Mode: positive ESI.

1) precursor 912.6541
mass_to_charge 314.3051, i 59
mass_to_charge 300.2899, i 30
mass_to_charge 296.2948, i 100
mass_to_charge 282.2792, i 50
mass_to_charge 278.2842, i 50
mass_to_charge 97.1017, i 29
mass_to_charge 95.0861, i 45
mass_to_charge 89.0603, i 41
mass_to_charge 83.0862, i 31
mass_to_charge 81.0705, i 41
By mass alone: 97.1017 C7H13+, 95.0861 C7H11+, 89.0603 C4H9O2+, 83.0862 C6H11+, 81.0705 C6H9+. Often a marker: 89.0603 (polyethylene glycol unit); isomers are possible. It comes off at 58.2 min.

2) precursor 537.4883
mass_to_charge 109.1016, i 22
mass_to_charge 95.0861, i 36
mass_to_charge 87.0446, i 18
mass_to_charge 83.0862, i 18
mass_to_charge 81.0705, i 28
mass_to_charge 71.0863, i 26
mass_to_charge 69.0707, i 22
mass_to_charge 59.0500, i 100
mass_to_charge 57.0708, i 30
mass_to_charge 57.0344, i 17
By mass alone: 109.1016 C8H13+, 95.0861 C7H11+, 87.0446 C4H7O2+, 83.0862 C6H11+, 81.0705 C6H9+, 71.0863 C5H11+, 69.0707 C5H9+, 59.0500 C3H7O+, 57.0344 C3H5O+. It comes off at 58.2 min.

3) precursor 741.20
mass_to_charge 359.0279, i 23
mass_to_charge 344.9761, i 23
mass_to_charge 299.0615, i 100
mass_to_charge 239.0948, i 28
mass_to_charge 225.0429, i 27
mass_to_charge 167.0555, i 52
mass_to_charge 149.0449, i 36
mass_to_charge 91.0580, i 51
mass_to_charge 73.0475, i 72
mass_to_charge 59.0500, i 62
Reads as siloxane background ion. Estimated probability 0.95. It comes off at 58.2 min.

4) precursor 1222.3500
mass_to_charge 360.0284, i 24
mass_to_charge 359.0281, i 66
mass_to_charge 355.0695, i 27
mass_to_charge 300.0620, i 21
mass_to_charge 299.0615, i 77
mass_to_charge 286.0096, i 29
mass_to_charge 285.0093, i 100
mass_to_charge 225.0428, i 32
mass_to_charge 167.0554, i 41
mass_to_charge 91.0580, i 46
Reads as siloxane background ion. Estimated probability 0.95. It comes off at 58.2 min.

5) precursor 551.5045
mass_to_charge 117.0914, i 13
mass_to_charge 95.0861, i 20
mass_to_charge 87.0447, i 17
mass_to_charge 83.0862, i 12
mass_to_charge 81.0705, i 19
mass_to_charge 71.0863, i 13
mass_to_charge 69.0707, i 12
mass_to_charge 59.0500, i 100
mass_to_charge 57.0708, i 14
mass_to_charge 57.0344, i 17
By mass alone: 117.0914 C6H13O2+, 95.0861 C7H11+, 87.0447 C4H7O2+, 83.0862 C6H11+, 81.0705 C6H9+, 71.0863 C5H11+, 69.0707 C5H9+, 59.0500 C3H7O+, 57.0708 C4H9+, 57.0344 C3H5O+. It comes off at 58.2 min.

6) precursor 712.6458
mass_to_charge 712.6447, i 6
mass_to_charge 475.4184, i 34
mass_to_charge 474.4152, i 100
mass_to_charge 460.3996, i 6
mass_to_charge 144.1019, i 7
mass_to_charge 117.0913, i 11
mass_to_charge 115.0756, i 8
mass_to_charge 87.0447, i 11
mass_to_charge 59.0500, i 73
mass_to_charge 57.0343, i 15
By mass alone: 117.0913 C6H13O2+, 115.0756 C6H11O2+, 87.0447 C4H7O2+, 59.0500 C3H7O+, 57.0343 C3H5O+. It comes off at 58.2 min.

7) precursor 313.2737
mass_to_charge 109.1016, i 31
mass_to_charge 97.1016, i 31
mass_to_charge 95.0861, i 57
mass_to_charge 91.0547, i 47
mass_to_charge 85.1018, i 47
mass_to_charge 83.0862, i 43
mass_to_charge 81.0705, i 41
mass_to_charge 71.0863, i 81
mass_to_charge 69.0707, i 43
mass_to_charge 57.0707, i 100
By mass alone: 109.1016 C8H13+, 97.1016 C7H13+, 95.0861 C7H11+, 91.0547 C7H7+, 85.1018 C6H13+, 83.0862 C6H11+, 81.0705 C6H9+, 71.0863 C5H11+, 69.0707 C5H9+, 57.0707 C4H9+. Often a marker: 91.0547 (benzyl or tropylium); isomers are possible. It comes off at 58.2 min.

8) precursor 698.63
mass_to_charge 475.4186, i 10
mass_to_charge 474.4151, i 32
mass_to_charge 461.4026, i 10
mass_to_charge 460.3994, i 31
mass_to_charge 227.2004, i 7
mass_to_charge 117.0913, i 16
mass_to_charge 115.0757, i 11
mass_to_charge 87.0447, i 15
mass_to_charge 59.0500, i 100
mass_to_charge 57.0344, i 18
By mass alone: 117.0913 C6H13O2+, 115.0757 C6H11O2+, 87.0447 C4H7O2+, 59.0500 C3H7O+, 57.0344 C3H5O+. It comes off at 58.2 min.

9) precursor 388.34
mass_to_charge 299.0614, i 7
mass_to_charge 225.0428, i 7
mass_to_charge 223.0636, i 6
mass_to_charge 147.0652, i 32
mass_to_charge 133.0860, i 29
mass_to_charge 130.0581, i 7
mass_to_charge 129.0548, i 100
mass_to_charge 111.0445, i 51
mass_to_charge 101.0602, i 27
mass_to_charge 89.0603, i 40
By mass alone: 111.0445 C6H7O2+, 101.0602 C5H9O2+, 89.0603 C4H9O2+. Often a marker: 89.0603 (polyethylene glycol unit); isomers are possible. It comes off at 58.3 min.

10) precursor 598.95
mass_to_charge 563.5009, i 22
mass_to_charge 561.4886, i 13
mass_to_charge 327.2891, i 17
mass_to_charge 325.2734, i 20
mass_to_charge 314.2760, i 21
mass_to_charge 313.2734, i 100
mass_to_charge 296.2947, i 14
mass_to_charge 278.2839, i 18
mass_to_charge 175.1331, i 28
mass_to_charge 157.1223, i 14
No confident match or formula. It comes off at 58.3 min.

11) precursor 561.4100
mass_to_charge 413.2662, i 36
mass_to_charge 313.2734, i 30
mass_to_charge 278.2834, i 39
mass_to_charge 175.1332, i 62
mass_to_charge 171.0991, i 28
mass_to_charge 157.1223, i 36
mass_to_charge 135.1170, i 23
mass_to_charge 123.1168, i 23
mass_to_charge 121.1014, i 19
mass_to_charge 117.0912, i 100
By mass alone: 135.1170 C10H15+, 121.1014 C9H13+, 117.0912 C6H13O2+. It comes off at 58.3 min.

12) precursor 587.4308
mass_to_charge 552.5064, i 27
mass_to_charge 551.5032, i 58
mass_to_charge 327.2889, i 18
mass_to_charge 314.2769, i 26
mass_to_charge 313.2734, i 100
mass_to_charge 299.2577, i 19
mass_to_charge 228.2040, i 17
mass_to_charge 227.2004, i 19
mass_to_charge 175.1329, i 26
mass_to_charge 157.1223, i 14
Unassigned. It comes off at 58.3 min.

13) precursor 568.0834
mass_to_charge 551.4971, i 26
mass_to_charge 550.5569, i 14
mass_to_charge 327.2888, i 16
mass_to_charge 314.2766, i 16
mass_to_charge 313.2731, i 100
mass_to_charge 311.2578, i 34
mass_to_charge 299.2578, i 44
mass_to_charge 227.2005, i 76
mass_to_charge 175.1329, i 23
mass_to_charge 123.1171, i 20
By mass alone: 123.1171 C9H15+. It comes off at 58.3 min.

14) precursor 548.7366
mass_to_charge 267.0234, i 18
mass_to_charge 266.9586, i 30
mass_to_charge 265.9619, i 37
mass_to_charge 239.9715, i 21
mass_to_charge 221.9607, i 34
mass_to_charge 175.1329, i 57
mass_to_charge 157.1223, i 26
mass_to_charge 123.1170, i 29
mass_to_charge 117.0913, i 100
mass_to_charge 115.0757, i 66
By mass alone: 123.1170 C9H15+, 117.0913 C6H13O2+, 115.0757 C6H11O2+. It comes off at 58.3 min.

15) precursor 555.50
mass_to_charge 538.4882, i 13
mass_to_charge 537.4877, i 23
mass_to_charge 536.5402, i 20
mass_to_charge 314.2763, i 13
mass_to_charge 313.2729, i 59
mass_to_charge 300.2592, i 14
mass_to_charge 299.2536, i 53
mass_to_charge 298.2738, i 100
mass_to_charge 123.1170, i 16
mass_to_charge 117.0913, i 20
By mass alone: 123.1170 C9H15+, 117.0913 C6H13O2+. It comes off at 58.3 min.

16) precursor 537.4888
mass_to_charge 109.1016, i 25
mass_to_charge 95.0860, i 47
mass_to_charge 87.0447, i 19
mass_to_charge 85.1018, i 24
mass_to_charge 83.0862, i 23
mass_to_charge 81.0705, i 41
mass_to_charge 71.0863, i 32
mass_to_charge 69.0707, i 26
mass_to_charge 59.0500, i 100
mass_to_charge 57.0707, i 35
By mass alone: 109.1016 C8H13+, 95.0860 C7H11+, 87.0447 C4H7O2+, 85.1018 C6H13+, 83.0862 C6H11+, 81.0705 C6H9+, 71.0863 C5H11+, 69.0707 C5H9+, 59.0500 C3H7O+, 57.0707 C4H9+. It comes off at 58.3 min.

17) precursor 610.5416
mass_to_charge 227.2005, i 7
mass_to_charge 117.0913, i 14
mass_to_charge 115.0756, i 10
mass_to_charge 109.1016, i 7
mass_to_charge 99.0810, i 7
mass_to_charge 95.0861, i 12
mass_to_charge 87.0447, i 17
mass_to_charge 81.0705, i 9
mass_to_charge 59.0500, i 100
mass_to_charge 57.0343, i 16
By mass alone: 117.0913 C6H13O2+, 115.0756 C6H11O2+, 109.1016 C8H13+, 99.0810 C6H11O+, 95.0861 C7H11+, 87.0447 C4H7O2+, 81.0705 C6H9+, 59.0500 C3H7O+, 57.0343 C3H5O+. It comes off at 58.4 min.

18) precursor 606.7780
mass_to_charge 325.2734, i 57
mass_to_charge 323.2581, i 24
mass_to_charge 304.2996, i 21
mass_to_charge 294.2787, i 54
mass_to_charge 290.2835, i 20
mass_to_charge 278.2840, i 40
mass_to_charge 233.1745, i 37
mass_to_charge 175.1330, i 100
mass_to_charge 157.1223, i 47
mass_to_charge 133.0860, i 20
Not annotated. It comes off at 58.4 min.

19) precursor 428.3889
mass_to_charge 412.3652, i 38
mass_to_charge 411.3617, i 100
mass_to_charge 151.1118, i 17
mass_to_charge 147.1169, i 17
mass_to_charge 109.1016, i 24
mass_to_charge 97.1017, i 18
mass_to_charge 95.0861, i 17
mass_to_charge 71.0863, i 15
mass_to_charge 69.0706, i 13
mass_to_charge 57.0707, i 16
By mass alone: 109.1016 C8H13+, 97.1017 C7H13+, 95.0861 C7H11+, 71.0863 C5H11+, 69.0706 C5H9+, 57.0707 C4H9+. It comes off at 58.4 min.

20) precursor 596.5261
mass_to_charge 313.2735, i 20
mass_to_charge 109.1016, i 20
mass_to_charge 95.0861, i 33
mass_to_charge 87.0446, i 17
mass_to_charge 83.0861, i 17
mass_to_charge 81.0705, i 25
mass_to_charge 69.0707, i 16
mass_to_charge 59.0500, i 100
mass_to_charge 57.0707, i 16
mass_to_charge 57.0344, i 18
By mass alone: 109.1016 C8H13+, 95.0861 C7H11+, 87.0446 C4H7O2+, 83.0861 C6H11+, 81.0705 C6H9+, 69.0707 C5H9+, 59.0500 C3H7O+, 57.0707 C4H9+, 57.0344 C3H5O+. It comes off at 58.4 min.

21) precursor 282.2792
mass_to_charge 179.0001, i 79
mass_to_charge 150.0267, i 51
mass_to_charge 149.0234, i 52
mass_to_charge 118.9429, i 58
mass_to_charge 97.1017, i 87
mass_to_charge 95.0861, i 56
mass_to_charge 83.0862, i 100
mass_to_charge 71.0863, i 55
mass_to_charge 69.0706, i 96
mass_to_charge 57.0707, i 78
By mass alone: 97.1017 C7H13+, 95.0861 C7H11+, 83.0862 C6H11+, 71.0863 C5H11+, 69.0706 C5H9+, 57.0707 C4H9+. It comes off at 58.4 min.

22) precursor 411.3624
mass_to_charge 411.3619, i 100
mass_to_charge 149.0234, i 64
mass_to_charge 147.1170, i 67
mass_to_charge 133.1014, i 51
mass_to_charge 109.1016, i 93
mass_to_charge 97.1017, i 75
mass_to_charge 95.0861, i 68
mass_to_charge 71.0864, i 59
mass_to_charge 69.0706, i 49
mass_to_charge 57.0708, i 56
By mass alone: 109.1016 C8H13+, 97.1017 C7H13+, 95.0861 C7H11+, 71.0864 C5H11+, 69.0706 C5H9+. It comes off at 58.4 min.

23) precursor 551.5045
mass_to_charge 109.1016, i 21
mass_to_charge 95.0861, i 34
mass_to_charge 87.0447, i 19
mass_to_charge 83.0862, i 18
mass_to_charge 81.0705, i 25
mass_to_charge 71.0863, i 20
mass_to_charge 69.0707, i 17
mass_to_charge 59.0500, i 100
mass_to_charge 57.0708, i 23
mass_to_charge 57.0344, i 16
By mass alone: 109.1016 C8H13+, 95.0861 C7H11+, 87.0447 C4H7O2+, 83.0862 C6H11+, 81.0705 C6H9+, 71.0863 C5H11+, 69.0707 C5H9+, 59.0500 C3H7O+, 57.0708 C4H9+, 57.0344 C3H5O+. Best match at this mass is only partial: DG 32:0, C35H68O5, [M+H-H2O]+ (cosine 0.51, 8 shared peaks). It comes off at 58.4 min.

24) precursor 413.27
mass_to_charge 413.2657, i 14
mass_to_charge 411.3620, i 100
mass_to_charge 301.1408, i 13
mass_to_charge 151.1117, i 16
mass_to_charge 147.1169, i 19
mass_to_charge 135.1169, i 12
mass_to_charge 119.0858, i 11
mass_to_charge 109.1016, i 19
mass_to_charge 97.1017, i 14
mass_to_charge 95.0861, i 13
By mass alone: 135.1169 C10H15+, 119.0858 C9H11+, 109.1016 C8H13+, 97.1017 C7H13+, 95.0861 C7H11+. It comes off at 58.4 min.

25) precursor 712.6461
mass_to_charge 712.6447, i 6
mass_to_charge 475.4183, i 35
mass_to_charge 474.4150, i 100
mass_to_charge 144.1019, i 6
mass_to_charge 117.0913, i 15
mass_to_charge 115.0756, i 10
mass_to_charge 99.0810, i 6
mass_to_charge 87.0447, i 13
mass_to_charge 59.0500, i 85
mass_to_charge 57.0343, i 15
By mass alone: 117.0913 C6H13O2+, 115.0756 C6H11O2+, 99.0810 C6H11O+, 87.0447 C4H7O2+, 59.0500 C3H7O+, 57.0343 C3H5O+. It comes off at 58.4 min.

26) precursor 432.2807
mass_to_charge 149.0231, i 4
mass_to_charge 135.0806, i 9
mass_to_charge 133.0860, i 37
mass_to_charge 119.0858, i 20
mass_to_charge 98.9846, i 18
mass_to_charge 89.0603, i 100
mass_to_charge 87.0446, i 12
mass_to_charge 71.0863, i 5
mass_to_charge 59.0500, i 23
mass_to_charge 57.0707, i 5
By mass alone: 119.0858 C9H11+, 89.0603 C4H9O2+, 87.0446 C4H7O2+, 59.0500 C3H7O+. Often a marker: 89.0603 (polyethylene glycol unit); isomers are possible. It comes off at 58.4 min.

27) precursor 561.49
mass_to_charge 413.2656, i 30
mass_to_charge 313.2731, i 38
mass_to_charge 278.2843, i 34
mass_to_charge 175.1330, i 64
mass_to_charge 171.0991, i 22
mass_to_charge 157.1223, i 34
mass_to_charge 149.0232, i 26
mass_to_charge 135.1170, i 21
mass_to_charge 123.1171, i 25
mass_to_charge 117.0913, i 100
By mass alone: 135.1170 C10H15+, 123.1171 C9H15+, 117.0913 C6H13O2+. It comes off at 58.4 min.

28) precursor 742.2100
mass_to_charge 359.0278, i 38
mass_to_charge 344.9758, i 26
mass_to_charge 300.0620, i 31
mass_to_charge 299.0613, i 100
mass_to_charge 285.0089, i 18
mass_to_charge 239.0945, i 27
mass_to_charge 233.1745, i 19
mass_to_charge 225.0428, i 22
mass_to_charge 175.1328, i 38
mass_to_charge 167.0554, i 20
Reads as siloxane background ion. Estimated probability 0.95. It comes off at 58.5 min.

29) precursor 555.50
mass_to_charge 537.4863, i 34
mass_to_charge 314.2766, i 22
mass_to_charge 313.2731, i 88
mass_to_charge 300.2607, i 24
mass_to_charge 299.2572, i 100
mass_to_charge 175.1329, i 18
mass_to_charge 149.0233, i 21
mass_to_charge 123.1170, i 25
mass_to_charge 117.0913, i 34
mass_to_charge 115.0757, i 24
By mass alone: 123.1170 C9H15+, 117.0913 C6H13O2+, 115.0757 C6H11O2+. It comes off at 58.5 min.

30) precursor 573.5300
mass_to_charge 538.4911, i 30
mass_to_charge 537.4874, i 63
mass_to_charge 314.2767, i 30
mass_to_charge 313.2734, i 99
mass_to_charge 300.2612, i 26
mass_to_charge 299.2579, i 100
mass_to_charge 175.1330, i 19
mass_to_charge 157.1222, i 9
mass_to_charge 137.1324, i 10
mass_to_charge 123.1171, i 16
By mass alone: 123.1171 C9H15+. It comes off at 58.6 min.

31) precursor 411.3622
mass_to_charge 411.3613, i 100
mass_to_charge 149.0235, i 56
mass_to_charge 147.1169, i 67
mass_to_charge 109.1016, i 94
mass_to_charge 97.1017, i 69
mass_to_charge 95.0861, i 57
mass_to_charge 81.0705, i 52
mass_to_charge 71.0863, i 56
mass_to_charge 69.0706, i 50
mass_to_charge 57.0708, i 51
By mass alone: 109.1016 C8H13+, 97.1017 C7H13+, 95.0861 C7H11+, 81.0705 C6H9+, 71.0863 C5H11+, 69.0706 C5H9+, 57.0708 C4H9+. It comes off at 58.6 min.

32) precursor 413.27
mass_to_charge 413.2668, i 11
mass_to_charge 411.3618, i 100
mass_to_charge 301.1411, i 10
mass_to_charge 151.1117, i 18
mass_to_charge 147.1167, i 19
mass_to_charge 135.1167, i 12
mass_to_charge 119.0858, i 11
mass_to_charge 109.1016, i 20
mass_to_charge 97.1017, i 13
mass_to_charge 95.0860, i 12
By mass alone: 119.0858 C9H11+, 109.1016 C8H13+, 97.1017 C7H13+, 95.0860 C7H11+. It comes off at 58.6 min.

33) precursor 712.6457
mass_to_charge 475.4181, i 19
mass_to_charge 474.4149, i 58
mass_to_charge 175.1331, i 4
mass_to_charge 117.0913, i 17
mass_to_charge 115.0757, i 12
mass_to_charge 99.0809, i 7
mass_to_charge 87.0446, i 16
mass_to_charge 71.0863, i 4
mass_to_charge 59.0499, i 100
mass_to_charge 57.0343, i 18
By mass alone: 117.0913 C6H13O2+, 115.0757 C6H11O2+, 99.0809 C6H11O+, 87.0446 C4H7O2+, 59.0499 C3H7O+, 57.0343 C3H5O+. It comes off at 58.6 min.

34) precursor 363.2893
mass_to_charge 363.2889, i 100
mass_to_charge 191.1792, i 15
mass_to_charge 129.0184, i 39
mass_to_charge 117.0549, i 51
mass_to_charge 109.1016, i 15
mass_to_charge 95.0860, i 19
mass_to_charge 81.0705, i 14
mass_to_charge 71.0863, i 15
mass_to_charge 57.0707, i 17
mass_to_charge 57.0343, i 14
By mass alone: 117.0549 C5H9O3+, 109.1016 C8H13+, 95.0860 C7H11+, 81.0705 C6H9+, 71.0863 C5H11+, 57.0707 C4H9+, 57.0343 C3H5O+. It comes off at 58.6 min.

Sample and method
Sample origin: Theonella swinhoei
MS platform: Q Exactive
Preparation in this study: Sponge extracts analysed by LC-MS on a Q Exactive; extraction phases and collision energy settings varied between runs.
Title: Theonella swinhoei (white chemotype)
